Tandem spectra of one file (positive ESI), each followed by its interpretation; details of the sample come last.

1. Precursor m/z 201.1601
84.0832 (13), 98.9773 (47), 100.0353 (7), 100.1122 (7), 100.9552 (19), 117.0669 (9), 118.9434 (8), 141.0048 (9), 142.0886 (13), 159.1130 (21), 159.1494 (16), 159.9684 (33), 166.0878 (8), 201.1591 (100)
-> Precursor loses C2H2O to 159.1494, C3H6 to 159.1130. Small ions: 100.1122 C6H14N+. Elutes at 184 s.

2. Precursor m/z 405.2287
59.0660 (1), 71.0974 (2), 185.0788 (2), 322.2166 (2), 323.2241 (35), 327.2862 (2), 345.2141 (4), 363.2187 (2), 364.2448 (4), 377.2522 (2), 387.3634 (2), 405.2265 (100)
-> Candidate ion formulas, none certain: C24H29N4O2+ 0.14. Elutes at 187 s.

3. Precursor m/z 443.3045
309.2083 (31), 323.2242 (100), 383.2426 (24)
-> Candidate ion formulas, none certain: C30H39N2O+ 0.47. Elutes at 187 s.

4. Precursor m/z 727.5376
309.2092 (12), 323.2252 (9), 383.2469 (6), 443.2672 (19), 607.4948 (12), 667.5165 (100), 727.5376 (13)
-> Candidate ion formulas, none certain: C40H76N2O7P+ 0.29. Precursor loses C2H4O2 to 667.5165. Elutes at 189 s.

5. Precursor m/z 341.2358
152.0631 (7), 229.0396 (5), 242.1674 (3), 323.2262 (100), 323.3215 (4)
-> Probably not a sample metabolite as such: calcium adduct ion, CaC18H37O3+. Elutes at 189 s.

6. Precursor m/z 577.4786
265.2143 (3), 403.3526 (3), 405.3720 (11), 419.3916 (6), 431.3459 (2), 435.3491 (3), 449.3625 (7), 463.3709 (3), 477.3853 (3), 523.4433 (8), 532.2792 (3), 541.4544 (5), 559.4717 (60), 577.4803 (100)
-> Ion C36H65O5+, likely [M+H]+ of C36H64O5; structure open. A better scan would help confirm this. Elutes at 190 s.
Peak assignments: 577.4803 = precursor | 559.4717 = C36H63O4+ (H2O lost) | 449.3625 = C28H49O4+ | 435.3491 = C27H47O4+ | 405.3720 = C27H49O2+

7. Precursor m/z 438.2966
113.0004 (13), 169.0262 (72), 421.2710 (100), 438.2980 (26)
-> Candidate ion formulas, none certain: C21H45NO6P+ 0.79. If C21H45NO6P+: assigned ions: 421.2710 C21H42O6P+, 169.0262 C4H10O5P+, 113.0004 CH6O4P+. Precursor loses NH3 to 421.2710. Elutes at 193 s.

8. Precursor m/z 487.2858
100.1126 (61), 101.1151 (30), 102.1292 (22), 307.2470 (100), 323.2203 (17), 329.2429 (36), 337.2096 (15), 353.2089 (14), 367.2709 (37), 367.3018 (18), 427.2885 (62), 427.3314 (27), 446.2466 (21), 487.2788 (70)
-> Small ions: 100.1126 C6H14N+. Elutes at 194 s.

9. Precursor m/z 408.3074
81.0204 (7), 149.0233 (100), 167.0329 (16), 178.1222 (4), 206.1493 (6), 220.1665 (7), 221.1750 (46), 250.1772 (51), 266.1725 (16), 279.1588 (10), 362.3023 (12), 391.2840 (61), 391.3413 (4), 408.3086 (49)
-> Ion C24H42NO4+, likely [M+NH4]+ of C24H38O4; structure open. Class: Benzene and substituted derivatives. Elutes at 195 s.
Peak assignments: 408.3086 = precursor | 391.2840 = C24H39O4+ (NH3 lost) | 279.1588 = C16H23O4+ | 221.1750 = C11H25O4+ | 178.1222 = C11H16NO+ | 167.0329 = C8H7O4+ | 149.0233 = C8H5O3+
Candidates for C24H38O4 [M+NH4]+, with the chance of each: Bis(2-ethylhexyl) terephthalate, CCCCC(CC)COC(=O)c1ccc(C(=O)OCC(CC)CCCC)cc1 0.30 | bis(2-ethylhexyl) benzene-1,3-dicarboxylate, CCCCC(CC)COC(=O)c1cccc(C(=O)OCC(CC)CCCC)c1 0.09 | dioctyl benzene-1,4-dicarboxylate, CCCCCCCCOC(=O)c1ccc(C(=O)OCCCCCCCC)cc1 0.06 | bis(6-methylheptyl) benzene-1,3-dicarboxylate, CC(C)CCCCCOC(=O)c1cccc(C(=O)OCCCCCC(C)C)c1 0.04 | dioctyl benzene-1,3-dicarboxylate, CCCCCCCCOC(=O)c1cccc(C(=O)OCCCCCCCC)c1 0.04 | none of these 0.47

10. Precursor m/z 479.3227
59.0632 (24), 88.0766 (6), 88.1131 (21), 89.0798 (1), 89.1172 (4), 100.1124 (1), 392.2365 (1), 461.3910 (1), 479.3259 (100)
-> Small ions: 88.1131 C5H14N+, 88.0766 C4H10NO+. Elutes at 196 s.

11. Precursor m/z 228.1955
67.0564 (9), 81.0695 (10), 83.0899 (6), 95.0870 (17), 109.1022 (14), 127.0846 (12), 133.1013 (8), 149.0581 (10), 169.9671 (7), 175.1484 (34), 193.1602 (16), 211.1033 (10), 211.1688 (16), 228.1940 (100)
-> Precursor loses NH3 to 211.1688. Small ions: 109.1022 C8H13+, 81.0695 C6H9+. Elutes at 197 s.

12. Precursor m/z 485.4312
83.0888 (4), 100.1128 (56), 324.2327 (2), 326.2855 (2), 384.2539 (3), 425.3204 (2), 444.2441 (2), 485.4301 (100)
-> Ion formula probably C28H57N2O4+. A better scan would help confirm this. Elutes at 198 s.
Peak assignments: 485.4301 = precursor | 100.1128 = C6H14N+

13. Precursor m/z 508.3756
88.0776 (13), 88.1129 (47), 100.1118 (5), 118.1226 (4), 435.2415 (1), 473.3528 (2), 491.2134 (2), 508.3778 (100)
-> Ion formula probably C28H55KNO4+. Another ion of the same compound would help confirm this. Elutes at 198 s.
Peak assignments: 508.3778 = precursor | 118.1226 = C6H16NO+ | 100.1118 = C6H14N+ | 88.1129 = C5H14N+

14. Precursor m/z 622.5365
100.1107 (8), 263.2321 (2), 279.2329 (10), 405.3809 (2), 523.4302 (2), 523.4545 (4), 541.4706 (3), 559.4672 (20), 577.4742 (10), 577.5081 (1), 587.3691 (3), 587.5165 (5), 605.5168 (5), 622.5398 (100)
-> Ion formula probably C38H72NO5+. A better scan would help confirm this. Elutes at 198 s.

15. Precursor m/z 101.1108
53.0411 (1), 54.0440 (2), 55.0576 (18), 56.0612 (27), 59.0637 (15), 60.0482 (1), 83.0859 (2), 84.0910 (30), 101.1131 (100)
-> Precursor loses C3H6 to 59.0637. Elutes at 199 s.

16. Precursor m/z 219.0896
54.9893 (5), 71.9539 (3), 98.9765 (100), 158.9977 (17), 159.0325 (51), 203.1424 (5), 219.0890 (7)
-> Likely metal adduct ion. Elutes at 200 s.

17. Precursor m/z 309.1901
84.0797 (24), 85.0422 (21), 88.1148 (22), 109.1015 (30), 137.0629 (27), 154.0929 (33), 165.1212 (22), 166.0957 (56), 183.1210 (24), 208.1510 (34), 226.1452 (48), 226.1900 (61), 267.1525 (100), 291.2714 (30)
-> Small ions: 109.1015 C8H13+. Elutes at 200 s.

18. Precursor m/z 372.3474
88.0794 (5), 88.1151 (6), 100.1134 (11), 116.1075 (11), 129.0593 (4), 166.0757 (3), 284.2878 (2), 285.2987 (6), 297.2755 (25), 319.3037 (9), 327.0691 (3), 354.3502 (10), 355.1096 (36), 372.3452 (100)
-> Ion formula probably C22H46NO3+. A better scan would help confirm this. Elutes at 200 s.

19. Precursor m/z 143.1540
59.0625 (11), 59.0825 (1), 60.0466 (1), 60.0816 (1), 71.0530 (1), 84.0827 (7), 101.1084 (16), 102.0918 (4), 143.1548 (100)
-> Ion C8H19N2+, likely [M+H]+ of C8H18N2; structure open. Elutes at 202 s.

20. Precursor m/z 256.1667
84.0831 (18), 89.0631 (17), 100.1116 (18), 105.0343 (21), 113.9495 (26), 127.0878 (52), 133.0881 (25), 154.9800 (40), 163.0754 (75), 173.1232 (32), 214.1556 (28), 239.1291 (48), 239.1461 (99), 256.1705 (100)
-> Precursor loses C2H2O to 214.1556. Small ions: 100.1116 C6H14N+. Elutes at 202 s.

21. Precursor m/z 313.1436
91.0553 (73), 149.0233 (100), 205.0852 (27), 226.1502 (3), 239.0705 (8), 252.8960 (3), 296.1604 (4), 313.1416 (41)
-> Likely Benzyl butyl phthalate, CCCCOC(=O)c1ccccc1C(=O)OCc1ccccc1 or a close isomer (C19H20O4, [M+H]+). Class: Benzene and substituted derivatives. A better scan would help confirm this. Elutes at 202 s.
Peak assignments: 313.1416 = precursor | 239.0705 = C15H11O3+ (C4H10O lost) | 205.0852 = C12H13O3+ | 149.0233 = C8H5O3+
Candidates for C19H20O4 [M+H]+, with the chance of each: Benzyl butyl phthalate, CCCCOC(=O)c1ccccc1C(=O)OCc1ccccc1 0.80 | none of these 0.20

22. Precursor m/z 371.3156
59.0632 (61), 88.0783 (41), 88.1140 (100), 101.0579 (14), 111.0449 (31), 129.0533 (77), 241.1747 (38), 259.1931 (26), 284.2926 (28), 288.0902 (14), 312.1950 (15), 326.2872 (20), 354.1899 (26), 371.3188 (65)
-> Small ions: 111.0449 C6H7O2+. Elutes at 202 s.

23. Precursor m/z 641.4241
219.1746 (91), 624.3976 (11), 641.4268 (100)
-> Candidate ion formulas, none certain: C36H57N4O6+ 0.29; C30H61N2O12+ 0.13. Precursor loses NH3 to 624.3976. Elutes at 203 s.

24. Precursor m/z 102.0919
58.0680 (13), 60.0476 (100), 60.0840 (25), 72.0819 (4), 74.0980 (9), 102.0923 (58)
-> Ion formula probably C5H12NO+. Elutes at 205 s.

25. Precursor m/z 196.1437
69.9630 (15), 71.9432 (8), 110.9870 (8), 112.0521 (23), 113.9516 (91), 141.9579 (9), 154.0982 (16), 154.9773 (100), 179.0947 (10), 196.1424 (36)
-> Ion formula probably C10H18N3O+. Another ion of the same compound would help confirm this. Some main peaks are unassigned, so the spectrum may be mixed. Elutes at 205 s.

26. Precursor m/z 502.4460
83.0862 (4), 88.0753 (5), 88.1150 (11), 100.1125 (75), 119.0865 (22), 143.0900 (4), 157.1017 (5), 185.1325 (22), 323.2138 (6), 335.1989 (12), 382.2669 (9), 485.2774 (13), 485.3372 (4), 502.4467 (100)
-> Candidate ion formulas, none certain: C29H60NO5+ 0.76. If C29H60NO5+: main product ions: 185.1325 C14H17+, 157.1017 C12H13+, 119.0865 C9H11+, 83.0862 C6H11+. Elutes at 206 s.

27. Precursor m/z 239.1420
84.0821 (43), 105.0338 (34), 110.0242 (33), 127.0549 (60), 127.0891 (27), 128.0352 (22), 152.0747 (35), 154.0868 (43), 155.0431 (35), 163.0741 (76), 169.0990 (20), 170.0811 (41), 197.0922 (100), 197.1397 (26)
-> Small ions: 128.0352 C5H6NO3+, 127.0549 C10H7+. Elutes at 207 s.

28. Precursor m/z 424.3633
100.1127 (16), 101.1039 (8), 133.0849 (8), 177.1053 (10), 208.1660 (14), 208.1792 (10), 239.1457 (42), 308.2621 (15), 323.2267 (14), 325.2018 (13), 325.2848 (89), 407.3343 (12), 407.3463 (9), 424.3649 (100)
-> Ion formula probably C22H50NO6+. The call may need more than this one scan. Elutes at 207 s.

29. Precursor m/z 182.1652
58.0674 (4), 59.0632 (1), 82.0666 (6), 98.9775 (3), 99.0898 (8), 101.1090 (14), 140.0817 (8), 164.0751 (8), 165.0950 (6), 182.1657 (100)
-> Ion formula probably C10H20N3+. The call may need more than this one scan. Elutes at 210 s.

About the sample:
Organism: Homo sapiens
Study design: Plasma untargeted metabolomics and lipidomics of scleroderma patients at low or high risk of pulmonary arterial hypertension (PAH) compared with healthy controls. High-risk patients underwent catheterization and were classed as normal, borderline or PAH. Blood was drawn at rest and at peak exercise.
Material: plasma
Treatment: rest
Method: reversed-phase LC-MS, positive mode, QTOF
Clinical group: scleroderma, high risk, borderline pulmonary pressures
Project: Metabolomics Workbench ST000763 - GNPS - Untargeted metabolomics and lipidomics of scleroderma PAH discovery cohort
